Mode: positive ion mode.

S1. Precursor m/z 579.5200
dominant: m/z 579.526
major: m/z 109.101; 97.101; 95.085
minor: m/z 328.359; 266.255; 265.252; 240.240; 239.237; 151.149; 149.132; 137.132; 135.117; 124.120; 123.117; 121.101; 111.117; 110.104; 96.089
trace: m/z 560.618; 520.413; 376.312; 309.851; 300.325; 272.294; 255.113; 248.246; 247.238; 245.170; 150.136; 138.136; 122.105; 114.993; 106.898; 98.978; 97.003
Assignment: By mass alone: 151.149 C11H19+, 149.132 C11H17+, 137.132 C10H17+, 135.117 C10H15+, 123.117 C9H15+, 121.101 C9H13+, 111.117 C8H15+, 109.101 C8H13+, 97.101 C7H13+, 95.085 C7H11+. It comes off at 71.2 min.

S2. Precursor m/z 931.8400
dominant: m/z 632.559 [C40H74NO4+]; 631.555 [C40H73NO4+•]; 605.539 [C38H71NO4+•]
major: m/z 630.551; 606.546 [C38H72NO4+]; 604.537; 266.255; 265.252 [C18H33O+]; 135.116 [C10H15+]; 121.101 [C9H13+]; 109.101 [C8H13+]; 95.085 [C7H11+]
minor: m/z 765.295; 649.513 [C38H69N2O6+]; 633.581 [C41H77O4+]; 629.551 [C41H73O4+]; 603.541; 341.295 [C23H37N2+]; 340.292; 323.013; 292.271; 248.243; 149.133 [C11H17+]; 137.133 [C10H17+]; 123.116 [C9H15+]; 122.104; 111.116 [C8H15+]; 110.105; 107.086 [C8H11+]; 106.894; 97.101 [C7H13+]; 96.089; 93.070 [C7H9+]
trace: m/z 571.872; 523.345; 152.114
Assignment: Ion formula probably C58H111N2O6+. Another ion of the same compound would help confirm this. Confidence 0.55. It comes off at 71.2 min.

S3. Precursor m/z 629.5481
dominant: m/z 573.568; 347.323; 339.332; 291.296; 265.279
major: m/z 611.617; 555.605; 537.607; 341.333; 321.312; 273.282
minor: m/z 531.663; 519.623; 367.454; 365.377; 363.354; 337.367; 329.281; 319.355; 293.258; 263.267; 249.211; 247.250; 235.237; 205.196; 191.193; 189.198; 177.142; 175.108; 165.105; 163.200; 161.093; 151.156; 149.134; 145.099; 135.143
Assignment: Composition C41H73O4+; not identified further. A better scan would help confirm this. Some main peaks are unassigned, so the spectrum may be mixed. It comes off at 71.2 min.

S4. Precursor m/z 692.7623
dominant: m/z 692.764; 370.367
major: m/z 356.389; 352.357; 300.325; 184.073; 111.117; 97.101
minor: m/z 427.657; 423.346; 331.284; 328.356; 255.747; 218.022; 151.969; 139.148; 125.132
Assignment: By mass alone: 139.148 C10H19+, 125.132 C9H17+, 111.117 C8H15+, 97.101 C7H13+. It comes off at 71.3 min.

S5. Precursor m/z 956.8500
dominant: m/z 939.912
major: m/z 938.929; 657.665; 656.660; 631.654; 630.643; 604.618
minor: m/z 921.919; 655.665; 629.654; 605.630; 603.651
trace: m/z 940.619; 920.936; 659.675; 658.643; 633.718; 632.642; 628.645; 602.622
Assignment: Ion formula probably C61H112NO6+. What was isolated is the M+2 isotope of that ion. It comes off at 71.4 min.

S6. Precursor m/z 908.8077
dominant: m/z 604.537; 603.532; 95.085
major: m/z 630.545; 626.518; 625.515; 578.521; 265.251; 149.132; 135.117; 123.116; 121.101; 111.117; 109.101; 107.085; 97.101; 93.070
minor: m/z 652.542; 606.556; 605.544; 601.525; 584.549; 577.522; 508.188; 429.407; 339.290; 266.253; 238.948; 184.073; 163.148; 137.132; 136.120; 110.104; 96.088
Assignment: By mass alone: 163.148 C12H19+, 149.132 C11H17+, 137.132 C10H17+, 135.117 C10H15+, 123.116 C9H15+, 121.101 C9H13+, 111.117 C8H15+, 109.101 C8H13+, 107.085 C8H11+, 97.101 C7H13+, 95.085 C7H11+, 93.070 C7H9+. It comes off at 71.4 min.

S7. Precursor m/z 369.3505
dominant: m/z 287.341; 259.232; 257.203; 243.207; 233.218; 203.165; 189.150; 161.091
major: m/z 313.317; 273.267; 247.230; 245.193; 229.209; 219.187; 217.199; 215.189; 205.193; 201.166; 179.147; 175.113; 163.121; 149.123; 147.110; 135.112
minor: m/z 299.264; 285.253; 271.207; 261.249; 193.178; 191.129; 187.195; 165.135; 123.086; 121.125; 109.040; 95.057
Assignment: Composition C27H45+; not identified further. A better scan would help confirm this. Some main peaks are unassigned, so the spectrum may be mixed. It comes off at 71.4 min.

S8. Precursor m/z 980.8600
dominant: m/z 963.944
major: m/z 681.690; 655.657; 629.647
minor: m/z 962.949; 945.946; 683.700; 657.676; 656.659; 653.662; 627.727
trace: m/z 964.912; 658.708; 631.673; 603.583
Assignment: Ion formula probably C63H114NO6+. Some main peaks are unassigned, so the spectrum may be mixed. It comes off at 71.5 min.

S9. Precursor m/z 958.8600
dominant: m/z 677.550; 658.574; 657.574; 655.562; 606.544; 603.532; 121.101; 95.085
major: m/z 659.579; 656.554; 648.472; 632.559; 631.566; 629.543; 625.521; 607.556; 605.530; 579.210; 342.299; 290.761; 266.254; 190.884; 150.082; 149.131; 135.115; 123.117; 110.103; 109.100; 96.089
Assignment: By mass alone: 123.117 C9H15+, 121.101 C9H13+, 109.100 C8H13+, 95.085 C7H11+. It comes off at 71.6 min.

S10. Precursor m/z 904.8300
dominant: m/z 605.619 [C41H81O2+]
major: m/z 887.875; 631.647; 604.638 [C41H82NO+]; 603.628; 577.620
minor: m/z 607.583; 606.614 [C40H80NO2+]; 581.617; 580.625; 579.614
trace: m/z 869.925; 630.616; 602.654; 578.676
Assignment: Ion formula probably C57H110NO6+. Confidence 0.89. It comes off at 71.6 min.

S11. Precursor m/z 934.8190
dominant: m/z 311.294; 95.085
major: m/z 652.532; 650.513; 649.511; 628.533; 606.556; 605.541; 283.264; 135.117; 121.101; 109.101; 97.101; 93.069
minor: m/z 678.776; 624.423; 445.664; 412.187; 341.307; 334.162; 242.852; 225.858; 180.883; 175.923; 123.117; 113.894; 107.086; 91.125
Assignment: By mass alone: 135.117 C10H15+, 123.117 C9H15+, 121.101 C9H13+, 109.101 C8H13+, 107.086 C8H11+, 97.101 C7H13+, 95.085 C7H11+, 93.069 C7H9+. It comes off at 71.7 min.

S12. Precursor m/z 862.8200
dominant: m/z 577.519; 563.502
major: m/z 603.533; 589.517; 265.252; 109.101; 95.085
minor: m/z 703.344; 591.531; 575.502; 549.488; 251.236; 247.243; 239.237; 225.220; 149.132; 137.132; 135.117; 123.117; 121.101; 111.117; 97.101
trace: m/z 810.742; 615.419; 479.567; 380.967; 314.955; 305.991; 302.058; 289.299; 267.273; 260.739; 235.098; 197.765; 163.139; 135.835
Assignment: By mass alone: 149.132 C11H17+, 137.132 C10H17+, 135.117 C10H15+, 123.117 C9H15+, 121.101 C9H13+, 111.117 C8H15+, 109.101 C8H13+, 97.101 C7H13+, 95.085 C7H11+. It comes off at 71.7 min.

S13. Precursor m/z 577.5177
dominant: m/z 265.218 [C17H29O2+]
major: m/z 321.291; 313.269; 247.227 [C14H31O3+]; 239.185
minor: m/z 559.624; 503.535; 341.391; 340.272; 339.267; 314.267; 266.268; 237.199; 221.165; 165.081; 151.082; 149.030; 137.051; 135.083; 123.156; 121.104
trace: m/z 521.590; 303.306; 297.312; 293.281; 267.265; 205.239; 177.132; 163.165; 153.129; 139.074; 125.080
Assignment: Ion formula probably C37H69O4+. Confidence 0.60. It comes off at 71.7 min.

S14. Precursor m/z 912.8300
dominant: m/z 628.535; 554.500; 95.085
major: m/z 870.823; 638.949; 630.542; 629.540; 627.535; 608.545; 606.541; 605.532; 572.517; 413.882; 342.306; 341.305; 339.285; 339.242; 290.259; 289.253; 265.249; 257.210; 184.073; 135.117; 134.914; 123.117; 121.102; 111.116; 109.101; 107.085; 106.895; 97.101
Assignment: Neutral losses: C2H2O to 870.823. By mass alone: 135.117 C10H15+, 123.117 C9H15+, 121.102 C9H13+, 111.116 C8H15+, 109.101 C8H13+, 107.085 C8H11+, 97.101 C7H13+, 95.085 C7H11+. It comes off at 71.8 min.

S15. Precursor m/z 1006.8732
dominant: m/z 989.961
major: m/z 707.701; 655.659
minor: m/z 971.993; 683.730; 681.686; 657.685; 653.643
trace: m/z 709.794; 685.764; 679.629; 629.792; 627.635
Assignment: Composition C65H116NO6+; not identified further. A better scan would help confirm this. Some main peaks are unassigned, so the spectrum may be mixed. It comes off at 71.8 min.

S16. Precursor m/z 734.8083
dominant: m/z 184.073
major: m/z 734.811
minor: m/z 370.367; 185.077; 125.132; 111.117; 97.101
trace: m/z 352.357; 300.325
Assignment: By mass alone: 125.132 C9H17+, 111.117 C8H15+, 97.101 C7H13+. It comes off at 71.9 min.

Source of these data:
Species: Homo sapiens
MS platform: LTQ Orbitrap Velos
Run details: time: 0 h; method: lipidomics, positive mode, LC-MS/MS, LTQ Orbitrap Velos; extract: MPLEx chloroform/methanol, lipid phase; material: primary human airway epithelial cells; treatment: icMERS-CoV infection
Dataset: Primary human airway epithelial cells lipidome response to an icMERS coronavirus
